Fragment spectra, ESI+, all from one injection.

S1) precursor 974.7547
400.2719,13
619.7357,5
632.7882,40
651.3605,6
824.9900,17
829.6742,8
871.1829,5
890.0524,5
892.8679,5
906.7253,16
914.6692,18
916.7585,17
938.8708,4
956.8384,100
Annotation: Tentative composition C54H104NO13+. A better scan would help confirm this. Much of the strong signal is not assigned to this ion. Observed at 1449 s.

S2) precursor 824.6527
146.9826,67 C2H5NaO4P+
184.0744,8
619.6060,47 C41H79O3+
640.6039,16 C41H79NNaO2+ (C5H13O5P lost)
641.5923,33
764.5950,7 C43H84NNaO6P+ (C3H8O lost)
765.5817,100 C43H83NaO7P+ (C3H9N lost)
824.6572,14 precursor
Annotation: Tentative composition C46H92NNaO7P+. (p = 0.64). Observed at 1447 s.

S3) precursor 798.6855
618.7215,14
738.9531,6
739.6116,100 C44H83O8+ (C3H9N lost)
780.6320,71
Annotation: Tentative composition C47H92NO8+. A better scan would help confirm this. (p = 0.75). Observed at 1451 s.

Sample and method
Organism or sample type: Homo sapiens
Instrument: LTQ Orbitrap Velos
Strain: HEK293T
Treatment: viral protein NSP7 plasmid
Time: 48 h
Material: cells
Study: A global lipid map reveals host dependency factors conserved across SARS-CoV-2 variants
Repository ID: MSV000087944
